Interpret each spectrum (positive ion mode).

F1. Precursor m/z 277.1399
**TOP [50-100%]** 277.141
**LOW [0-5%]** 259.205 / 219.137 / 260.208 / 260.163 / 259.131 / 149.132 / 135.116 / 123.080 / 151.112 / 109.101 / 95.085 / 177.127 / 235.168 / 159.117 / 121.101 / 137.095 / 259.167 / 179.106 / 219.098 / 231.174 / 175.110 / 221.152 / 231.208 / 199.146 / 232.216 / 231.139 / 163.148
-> Best ion formula, uncertain: C14H22NaO4+. This scan alone may not settle the call. Elutes at 272 s.
Annotated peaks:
  95.085 C7H11+
  109.101 C8H13+
  121.101 C9H13+
  123.080 C8H11O+
  135.116 C10H15+
  137.095 C9H13O+
  149.132 C11H17+
  151.112 C10H15O+
  159.117 C12H15+
  163.148 C12H19+
  175.110 C10H16NaO+
  177.127 C12H17O+
  179.106 C11H15O2+ (C3H7NaO2 lost)
  219.098 C11H16NaO3+ (C3H6O lost)
  219.137 C14H19O2+ (H3NaO2 lost)
  259.131 C14H20NaO3+ (H2O lost)
  277.141 precursor

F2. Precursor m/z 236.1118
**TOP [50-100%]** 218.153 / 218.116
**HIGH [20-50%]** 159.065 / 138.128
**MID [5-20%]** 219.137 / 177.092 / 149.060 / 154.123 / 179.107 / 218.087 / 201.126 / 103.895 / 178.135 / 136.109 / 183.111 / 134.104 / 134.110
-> Best ion formula, uncertain: C9H18NO6+. This scan alone may not settle the call. Elutes at 284 s.

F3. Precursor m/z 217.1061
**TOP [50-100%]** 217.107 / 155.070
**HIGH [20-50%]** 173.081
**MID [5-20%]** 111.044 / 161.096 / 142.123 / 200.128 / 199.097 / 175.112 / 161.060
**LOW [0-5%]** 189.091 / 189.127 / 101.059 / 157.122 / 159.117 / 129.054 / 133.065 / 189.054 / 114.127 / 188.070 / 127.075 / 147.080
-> Best ion formula, uncertain: C10H17O5+. This spectrum alone may not be enough to confirm it. Elutes at 285 s.
Annotated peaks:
  101.059 C5H9O2+
  111.044 C6H7O2+
  155.070 C8H11O3+ (C2H6O2 lost)
  173.081 C8H13O4+ (C2H4O lost)
  199.097 C10H15O4+ (H2O lost)
  217.107 precursor
Chance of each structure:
  27% Lactone G (AA-DEG), O=C1CCCCC(=O)OCCOCCO1 as [M+H]+
  11% bis(2-hydroxyethyl) hexanedioate, O=C(CCCCC(=O)OCCO)OCCO as [M+H-H2O]+
  62% other

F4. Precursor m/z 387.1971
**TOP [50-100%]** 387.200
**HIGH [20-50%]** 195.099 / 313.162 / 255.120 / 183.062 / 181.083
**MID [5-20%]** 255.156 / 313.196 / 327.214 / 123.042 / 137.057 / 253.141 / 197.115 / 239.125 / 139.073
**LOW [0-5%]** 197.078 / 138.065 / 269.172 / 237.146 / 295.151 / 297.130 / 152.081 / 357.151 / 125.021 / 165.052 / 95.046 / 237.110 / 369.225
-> Likely formula C17H32O8 ([M+Na]+, ion C17H32NaO8+). Elutes at 260 s.
Annotated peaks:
  123.042 C5H8NaO2+
  137.057 C6H10NaO2+
  139.073 C6H12NaO2+
  181.083 C8H14NaO3+
  183.062 C7H12NaO4+
  195.099 C9H16NaO3+
  197.078 C8H14NaO4+
  197.115 C9H18NaO3+
  237.146 C12H22NaO3+
  239.125 C11H20NaO4+
  253.141 C12H22NaO4+
  255.120 C11H20NaO5+
  255.156 C12H24NaO4+
  269.172 C13H26NaO4+
  295.151 C14H24NaO5+ (C3H8O3 lost)
  297.130 C13H22NaO6+ (C4H10O2 lost)
  313.162 C14H26NaO6+ (C3H6O2 lost)
  387.200 precursor

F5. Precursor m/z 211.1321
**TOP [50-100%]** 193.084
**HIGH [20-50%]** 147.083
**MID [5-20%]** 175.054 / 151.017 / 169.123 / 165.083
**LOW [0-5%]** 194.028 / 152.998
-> Composition C12H19O3+; not identified further. This scan alone may not settle the call. Much of the strong signal is not assigned to this ion. Elutes at 275 s.

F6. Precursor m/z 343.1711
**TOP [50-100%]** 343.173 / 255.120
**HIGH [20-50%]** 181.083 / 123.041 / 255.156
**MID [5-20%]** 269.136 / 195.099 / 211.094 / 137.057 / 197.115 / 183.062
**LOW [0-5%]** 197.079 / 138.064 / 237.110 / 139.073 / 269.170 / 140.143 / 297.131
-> Formula candidates: C15H28NaO7+, score 0.28. Neutral losses: C6H10O4 to 197.115. Elutes at 259 s.

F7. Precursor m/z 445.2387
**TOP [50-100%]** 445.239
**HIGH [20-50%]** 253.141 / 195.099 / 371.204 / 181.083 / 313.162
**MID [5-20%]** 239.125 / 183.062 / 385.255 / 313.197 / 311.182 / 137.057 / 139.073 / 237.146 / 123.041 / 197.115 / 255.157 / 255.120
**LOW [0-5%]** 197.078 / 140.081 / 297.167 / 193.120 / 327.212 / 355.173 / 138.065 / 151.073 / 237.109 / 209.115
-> Best ion formula, uncertain: C20H38NaO9+. Elutes at 263 s.
Annotated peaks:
  123.041 C5H8NaO2+
  137.057 C6H10NaO2+
  139.073 C6H12NaO2+
  151.073 C7H12NaO2+
  181.083 C8H14NaO3+
  183.062 C7H12NaO4+
  193.120 C10H18NaO2+
  195.099 C9H16NaO3+
  197.078 C8H14NaO4+
  197.115 C9H18NaO3+
  237.109 C11H18NaO4+
  237.146 C12H22NaO3+
  239.125 C11H20NaO4+
  253.141 C12H22NaO4+
  255.120 C11H20NaO5+
  255.157 C12H24NaO4+
  297.167 C14H26NaO5+
  311.182 C15H28NaO5+
  313.162 C14H26NaO6+
  355.173 C16H28NaO7+ (C4H10O2 lost)
  445.239 precursor

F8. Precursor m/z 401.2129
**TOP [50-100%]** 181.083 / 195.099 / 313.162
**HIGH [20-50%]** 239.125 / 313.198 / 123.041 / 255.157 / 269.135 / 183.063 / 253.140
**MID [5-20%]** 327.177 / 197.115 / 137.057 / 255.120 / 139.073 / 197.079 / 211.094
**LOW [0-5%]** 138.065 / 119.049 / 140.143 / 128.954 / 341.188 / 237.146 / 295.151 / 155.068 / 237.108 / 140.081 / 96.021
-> Best ion formula, uncertain: C18H34NaO8+. Elutes at 275 s.
Annotated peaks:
  119.049 C8H7O+
  123.041 C5H8NaO2+
  137.057 C6H10NaO2+
  139.073 C6H12NaO2+
  181.083 C8H14NaO3+
  183.063 C7H12NaO4+
  195.099 C9H16NaO3+
  197.079 C8H14NaO4+
  197.115 C9H18NaO3+
  211.094 C9H16NaO4+
  239.125 C11H20NaO4+
  253.140 C12H22NaO4+
  255.120 C11H20NaO5+
  255.157 C12H24NaO4+
  269.135 C12H22NaO5+
  313.162 C14H26NaO6+ (C4H8O2 lost)
  313.198 C15H30NaO5+ (C3H4O3 lost)
  327.177 C15H28NaO6+ (C3H6O2 lost)

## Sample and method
Sample origin: Homo sapiens
Acquired on: LTQ Orbitrap Velos
Sample metadata: time: 18 hours; material: Calu-3 2B4 cells; method: lipidomics, positive mode; treatment: MERS-CoV delta35 mutant infection
Title: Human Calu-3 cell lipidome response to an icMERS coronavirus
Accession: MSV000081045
